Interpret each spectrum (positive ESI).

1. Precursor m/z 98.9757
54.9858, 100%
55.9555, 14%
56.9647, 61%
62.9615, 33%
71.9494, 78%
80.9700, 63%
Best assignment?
Reads as inorganic or metal-containing ion. Retention time: 5 s.

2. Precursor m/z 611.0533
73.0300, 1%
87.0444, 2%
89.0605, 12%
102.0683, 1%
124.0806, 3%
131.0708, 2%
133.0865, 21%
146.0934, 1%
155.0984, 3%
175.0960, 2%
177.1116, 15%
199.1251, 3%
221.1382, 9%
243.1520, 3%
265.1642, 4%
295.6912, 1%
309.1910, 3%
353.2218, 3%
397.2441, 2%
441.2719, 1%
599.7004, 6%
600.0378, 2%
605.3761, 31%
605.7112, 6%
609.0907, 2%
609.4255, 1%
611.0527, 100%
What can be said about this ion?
Fragments with one fitting formula: 89.0605 C4H9O2+, 87.0444 C4H7O2+. Commonly read as 89.0605 (polyethylene glycol unit), though other structures fit. No formula scored well. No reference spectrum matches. Retention time: 19 s.

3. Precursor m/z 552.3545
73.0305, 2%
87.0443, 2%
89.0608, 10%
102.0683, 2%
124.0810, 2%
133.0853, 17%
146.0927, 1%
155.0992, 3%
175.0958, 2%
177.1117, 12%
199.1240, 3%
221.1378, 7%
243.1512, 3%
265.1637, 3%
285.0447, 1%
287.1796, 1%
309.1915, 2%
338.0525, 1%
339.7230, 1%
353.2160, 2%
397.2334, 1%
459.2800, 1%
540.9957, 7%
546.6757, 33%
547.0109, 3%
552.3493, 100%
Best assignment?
Fragments with one fitting formula: 89.0608 C4H9O2+, 87.0443 C4H7O2+. Commonly read as 89.0608 (polyethylene glycol unit), though other structures fit. No formula scored well. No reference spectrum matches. Retention time: 22 s.

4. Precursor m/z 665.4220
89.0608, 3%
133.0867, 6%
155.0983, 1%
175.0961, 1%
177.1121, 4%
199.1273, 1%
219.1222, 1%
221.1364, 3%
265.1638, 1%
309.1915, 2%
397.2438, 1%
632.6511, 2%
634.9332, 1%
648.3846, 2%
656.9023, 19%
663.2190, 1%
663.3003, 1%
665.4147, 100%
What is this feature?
Fragments with one fitting formula: 133.0867 C6H13O3+, 89.0608 C4H9O2+. Commonly read as 133.0867 (polyethylene glycol unit), 89.0608 (polyethylene glycol unit), though other structures fit. No formula scored well. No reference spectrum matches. Retention time: 23 s.

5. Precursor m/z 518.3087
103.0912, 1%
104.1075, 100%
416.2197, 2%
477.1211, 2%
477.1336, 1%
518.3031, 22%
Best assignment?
Fragments with one fitting formula: 104.1075 C5H14NO+. Commonly read as 104.1075 (choline), though other structures fit. Tentative formulas, best first: C29H44NO7+ (score 0.20, explains 77%). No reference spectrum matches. Retention time: 38 s.

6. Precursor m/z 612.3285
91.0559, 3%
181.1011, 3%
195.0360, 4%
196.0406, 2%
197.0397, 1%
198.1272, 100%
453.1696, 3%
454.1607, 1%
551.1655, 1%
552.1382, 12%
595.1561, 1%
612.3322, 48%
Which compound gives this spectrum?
Tentative formulas, best first: C31H51NO9P+ (score 0.28, explains 72%). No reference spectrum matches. Retention time: 41 s.

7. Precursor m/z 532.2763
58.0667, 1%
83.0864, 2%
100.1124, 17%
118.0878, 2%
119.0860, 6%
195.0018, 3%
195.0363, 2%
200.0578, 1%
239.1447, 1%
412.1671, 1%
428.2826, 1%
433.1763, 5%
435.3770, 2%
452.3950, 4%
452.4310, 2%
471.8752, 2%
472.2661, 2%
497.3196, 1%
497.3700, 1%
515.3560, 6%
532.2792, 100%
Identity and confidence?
Fragments with one fitting formula: 119.0860 C9H11+, 100.1124 C6H14N+, 83.0864 C6H11+. No formula scored well. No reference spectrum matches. Retention time: 59 s.

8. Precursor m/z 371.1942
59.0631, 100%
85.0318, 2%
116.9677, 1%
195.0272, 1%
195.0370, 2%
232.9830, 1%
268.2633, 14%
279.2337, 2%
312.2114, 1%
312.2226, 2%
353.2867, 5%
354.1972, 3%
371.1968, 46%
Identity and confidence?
Composition C21H27N2O4+; not identified further. Another ion of the same compound would help confirm this. Some main peaks are unassigned, so the spectrum may be mixed. Retention time: 66 s.

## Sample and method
Source: Mus musculus
Run details: genotype: wild type; time: 36 weeks of age; treatment: control diet; method: QTOF positive mode; material: sciatic nerve; strain: BKS (C57BLKS/J)
Title: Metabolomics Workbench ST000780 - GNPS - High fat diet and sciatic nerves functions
